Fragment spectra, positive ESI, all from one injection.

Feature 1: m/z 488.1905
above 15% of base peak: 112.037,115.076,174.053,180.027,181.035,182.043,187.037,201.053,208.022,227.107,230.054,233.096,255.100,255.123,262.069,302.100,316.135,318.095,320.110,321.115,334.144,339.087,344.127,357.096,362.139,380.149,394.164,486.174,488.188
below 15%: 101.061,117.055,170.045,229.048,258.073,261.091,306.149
Small ions: 117.055 C5H9O3+, 115.076 C6H11O2+, 101.061 C5H9O2+. Retention 339 s.

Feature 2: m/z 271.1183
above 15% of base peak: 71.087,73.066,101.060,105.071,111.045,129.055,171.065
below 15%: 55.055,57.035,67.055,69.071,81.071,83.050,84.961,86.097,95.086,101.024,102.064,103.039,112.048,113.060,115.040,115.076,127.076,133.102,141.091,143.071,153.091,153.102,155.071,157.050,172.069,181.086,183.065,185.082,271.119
Ranked ion formulas (unconfirmed): C13H19O6+ (score 0.56, explains 85%). If right, neutral C13H18O6, [M+H]+. Under C13H19O6+: assigned ions: 185.082 C9H13O4+, 181.086 C10H13O3+, 171.065 C8H11O4+, 155.071 C8H11O3+, 153.091 C9H13O2+, 141.091 C8H13O2+, 129.055 C6H9O3+, 127.076 C7H11O2+, 115.076 C6H11O2+, 115.040 C5H7O3+, 113.060 C6H9O2+, 111.045 C6H7O2+, 105.071 C8H9+, 103.039 C4H7O3+, 101.060 C5H9O2+, 101.024 C4H5O3+, 83.050 C5H7O+, 81.071 C6H9+, 73.066 C4H9O+, 71.087 C5H11+, 69.071 C5H9+, 67.055 C5H7+, 55.055 C4H7+. Retention 343 s.

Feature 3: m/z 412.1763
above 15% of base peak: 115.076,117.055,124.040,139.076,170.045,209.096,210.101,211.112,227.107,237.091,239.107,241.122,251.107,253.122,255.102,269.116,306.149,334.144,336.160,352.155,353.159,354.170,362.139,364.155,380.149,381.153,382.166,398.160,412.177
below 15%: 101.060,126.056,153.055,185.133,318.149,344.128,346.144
Likely calcium adduct ion: CaC16H35NO6Cl+. (p = 0.50). Retention 338 s.

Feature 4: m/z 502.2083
above 15% of base peak: 151.039 [C8H7O3+],395.077
below 15%: 73.066 [C4H9O+],101.060 [C5H9O2+],115.076,125.060 [C7H9O2+],152.043,170.045,211.112,217.050 [C12H9O4+],219.029,234.073,235.059,255.101,297.076 [C17H13O5+],325.070,326.061,336.159,343.082 [C18H15O7+ (C8H17NO2 lost)],369.060,424.174
Best ion formula, uncertain: C26H32NO9+. The call may need more than this one scan. (p = 0.68). Retention 342 s.

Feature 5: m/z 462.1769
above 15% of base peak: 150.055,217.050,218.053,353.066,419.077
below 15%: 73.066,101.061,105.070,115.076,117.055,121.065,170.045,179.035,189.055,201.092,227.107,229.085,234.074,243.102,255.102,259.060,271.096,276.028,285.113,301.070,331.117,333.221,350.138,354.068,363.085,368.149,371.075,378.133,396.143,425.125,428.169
Small ions: 121.065 C8H9O+, 117.055 C5H9O3+, 101.061 C5H9O2+, 73.066 C4H9O+. Retention 343 s.

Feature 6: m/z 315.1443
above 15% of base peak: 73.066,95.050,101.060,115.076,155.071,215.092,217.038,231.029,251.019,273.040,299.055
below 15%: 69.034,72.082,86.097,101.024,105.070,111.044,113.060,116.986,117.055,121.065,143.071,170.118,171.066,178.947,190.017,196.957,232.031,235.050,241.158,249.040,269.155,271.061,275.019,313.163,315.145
Small ions: 155.071 C8H11O3+, 143.071 C7H11O3+, 121.065 C8H9O+, 117.055 C5H9O3+, 115.076 C6H11O2+, 113.060 C6H9O2+, 111.044 C6H7O2+, 105.070 C8H9+, 101.060 C5H9O2+, 101.024 C4H5O3+, 95.050 C6H7O+, 86.097 C5H12N+, 73.066 C4H9O+, 69.034 C4H5O+. Retention 347 s.

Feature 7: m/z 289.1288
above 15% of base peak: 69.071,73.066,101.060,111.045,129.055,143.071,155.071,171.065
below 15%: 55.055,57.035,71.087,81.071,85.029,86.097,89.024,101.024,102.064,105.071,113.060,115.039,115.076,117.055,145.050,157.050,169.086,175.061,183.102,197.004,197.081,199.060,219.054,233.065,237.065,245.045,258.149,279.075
Precursor loses C6H10O4 to 143.071. Ranked ion formulas (unconfirmed): C13H21O7+ (score 0.53, explains 77%). If right, neutral C13H20O7, [M+H]+. Under C13H21O7+: fragment formulas: 199.060 C9H11O5+, 197.081 C10H13O4+, 183.102 C10H15O3+, 175.061 C7H11O5+, 171.065 C8H11O4+, 169.086 C9H13O3+, 157.050 C7H9O4+, 155.071 C8H11O3+, 145.050 C6H9O4+, 143.071 C7H11O3+, 129.055 C6H9O3+, 117.055 C5H9O3+, 115.076 C6H11O2+, 115.039 C5H7O3+, 113.060 C6H9O2+, 111.045 C6H7O2+, 105.071 C8H9+, 101.060 C5H9O2+, 101.024 C4H5O3+, 89.024 C3H5O3+, 85.029 C4H5O2+, 81.071 C6H9+, 73.066 C4H9O+, 71.087 C5H11+, 69.071 C5H9+, 57.035 C3H5O+, 55.055 C4H7+. Retention 342 s.

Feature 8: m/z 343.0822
above 15% of base peak: 281.081 [C17H13O4+ (CH2O3 lost)],297.076 [C17H13O5+ (CH2O2 lost)],303.050 [C15H11O7+ (C3H4 lost)],325.071 [C18H13O6+ (H2O lost)],326.074,343.082 [C18H15O7+ precursor]
below 15%: 105.069,151.039 [C8H7O3+ (C10H8O4 lost)],185.071,217.050,253.086 [C16H13O3+ (C2H2O4 lost)],269.081 [C16H13O4+ (C2H2O3 lost)],282.084,283.060 [C16H11O5+ (C2H4O2 lost)],297.040 [C16H9O6+ (C2H6O lost)],298.079,341.159
Best ion formula, uncertain: C18H15O7+. This scan alone may not settle the call. (p = 0.80). Retention 342 s.

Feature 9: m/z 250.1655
above 15% of base peak: 101.060 [C5H9O2+ (C6H15NO3 lost)],118.033,121.029 [C7H5O2+ (C4H19NO3 lost)],143.071,215.128 [C11H19O4+ (H2O + NH3 lost)]
below 15%: 55.055,62.983,71.087,73.066 [C4H9O+ (C7H15NO4 lost)],86.061 [C4H8NO+ (C7H16O4 lost)],86.097,102.064,105.034 [C7H5O+ (C4H19NO4 lost)],105.071 [C8H9+ (C3H15NO5 lost)],107.050 [C7H7O+ (C4H17NO4 lost)],107.086 [C8H11+ (C3H13NO5 lost)],109.065 [C7H9O+ (C4H15NO4 lost)],115.076 [C6H11O2+ (C5H13NO3 lost)],117.055 [C5H9O3+ (C6H15NO2 lost)],121.065,131.071 [C6H11O3+ (C5H13NO2 lost)],135.081 [C9H11O+ (C2H13NO4 lost)],144.074,147.081 [C10H11O+ (CH13NO4 lost)],150.999,151.039,161.096 [C11H13O+ (H11NO4 lost)],163.075,173.081,180.102 [C10H14NO2+ (CH10O3 lost)],189.091,191.107,211.145,215.094,216.131
Best ion formula, uncertain: C11H24NO5+. (p = 0.72). Retention 341 s.

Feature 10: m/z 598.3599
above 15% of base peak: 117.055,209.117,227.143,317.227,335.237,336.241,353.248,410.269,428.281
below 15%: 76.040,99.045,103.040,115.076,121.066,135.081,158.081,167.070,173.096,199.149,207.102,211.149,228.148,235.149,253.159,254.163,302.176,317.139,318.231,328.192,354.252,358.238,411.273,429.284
Small ions: 135.081 C9H11O+, 117.055 C5H9O3+. Retention 340 s.

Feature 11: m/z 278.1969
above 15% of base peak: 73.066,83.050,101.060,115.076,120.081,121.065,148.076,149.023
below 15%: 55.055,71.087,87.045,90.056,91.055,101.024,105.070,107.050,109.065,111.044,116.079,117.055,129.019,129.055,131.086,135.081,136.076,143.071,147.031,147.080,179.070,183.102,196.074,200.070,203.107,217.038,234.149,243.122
Small ions: 117.055 C5H9O3+, 115.076 C6H11O2+, 101.060 C5H9O2+, 90.056 C3H8NO2+, 87.045 C4H7O2+, 73.066 C4H9O+. Ranked ion formulas (unconfirmed): C13H28NO5+ (score 0.46, explains 81%). Retention 343 s.

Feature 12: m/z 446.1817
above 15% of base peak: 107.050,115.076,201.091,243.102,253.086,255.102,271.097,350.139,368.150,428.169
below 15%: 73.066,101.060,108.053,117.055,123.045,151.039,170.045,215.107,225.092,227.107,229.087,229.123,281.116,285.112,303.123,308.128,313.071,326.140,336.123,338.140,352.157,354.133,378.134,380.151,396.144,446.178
Likely metal adduct ion. (p = 0.51). Retention 347 s.

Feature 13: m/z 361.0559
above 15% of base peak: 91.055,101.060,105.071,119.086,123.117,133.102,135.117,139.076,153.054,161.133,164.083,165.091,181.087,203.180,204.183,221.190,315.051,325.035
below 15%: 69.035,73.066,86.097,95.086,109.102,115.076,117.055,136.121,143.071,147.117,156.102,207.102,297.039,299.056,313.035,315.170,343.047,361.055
Precursor loses H2O to 343.047, CH2O2 to 315.051. Small ions: 147.117 C11H15+, 143.071 C7H11O3+, 135.117 C10H15+, 133.102 C10H13+, 123.117 C9H15+, 119.086 C9H11+, 117.055 C5H9O3+, 115.076 C6H11O2+, 109.102 C8H13+, 105.071 C8H9+, 101.060 C5H9O2+, 95.086 C7H11+, 91.055 C7H7+, 86.097 C5H12N+. Retention 346 s.

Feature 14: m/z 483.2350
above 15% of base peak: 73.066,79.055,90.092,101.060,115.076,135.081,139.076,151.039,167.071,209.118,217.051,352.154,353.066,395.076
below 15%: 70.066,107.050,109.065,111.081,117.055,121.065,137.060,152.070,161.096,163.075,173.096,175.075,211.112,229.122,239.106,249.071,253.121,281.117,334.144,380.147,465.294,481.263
Small ions: 135.081 C9H11O+, 121.065 C8H9O+, 117.055 C5H9O3+, 115.076 C6H11O2+, 111.081 C7H11O+, 109.065 C7H9O+, 107.050 C7H7O+, 101.060 C5H9O2+, 90.092 C4H12NO+, 79.055 C6H7+, 70.066 C4H8N+. Retention 342 s.

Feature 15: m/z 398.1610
above 15% of base peak: 73.066 [C4H9O+],83.050 [C5H7O+],101.060 [C5H9O2+],109.029 [C6H5O2+],115.076 [C6H11O2+],117.055 [C5H9O3+],121.065 [C8H9O+],124.040 [C6H6NO2+],135.081 [C9H11O+],139.076 [C8H11O2+],151.073,154.063 [C8H10O3+•],155.066,163.076 [C10H11O2+],170.045 [C7H8NO4+],209.097 [C15H13O+ (C7H11NO5 lost)],210.090,211.112 [C15H15O+ (C7H9NO5 lost)],218.081 [C12H12NO3+ (C10H12O3 lost)],227.108 [C15H15O2+ (C7H9NO4 lost)],231.065 [C13H11O4+ (C9H13NO2 lost)],232.098 [C13H14NO3+ (C9H10O3 lost)],233.008,239.107 [C16H15O2+ (C6H9NO4 lost)],251.107 [C17H15O2+ (C5H9NO4 lost)],253.123 [C17H17O2+ (C5H7NO4 lost)],292.133 [C19H18NO2+ (C3H6O4 lost)],318.150 [C21H20NO2+ (CH4O4 lost)],334.144 [C21H20NO3+ (CH2O2 + H2O lost)],336.160 [C21H22NO3+ (CH2O3 lost)],338.138,351.172,352.154,362.138,380.150 [C22H22NO5+ (H2O lost)],398.158 [C22H24NO6+ precursor]
C22H24NO6+; most likely C22H23NO6 as [M+H]+. No structure assigned. This scan alone may not settle the call. (p = 0.75). Retention 343 s.

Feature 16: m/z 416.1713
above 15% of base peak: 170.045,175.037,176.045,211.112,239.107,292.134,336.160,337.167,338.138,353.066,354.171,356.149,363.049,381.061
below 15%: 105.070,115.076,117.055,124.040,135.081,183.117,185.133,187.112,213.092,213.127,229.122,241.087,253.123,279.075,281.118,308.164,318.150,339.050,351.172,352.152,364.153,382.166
Likely calcium adduct ion: CaC17H29N4O4Na+. (p = 0.61). Retention 341 s.

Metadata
Organism: Fusarium fujikuroi
Instrument: Q Exactive
Material: culture extract
Medium: low-nitrogen ICI medium (6 mM NH4NO3)
Treatment: conditioned medium of R. solanacearum ΔrmyA mutant (no ralsolamycin)
Study: Fusarium
Accession: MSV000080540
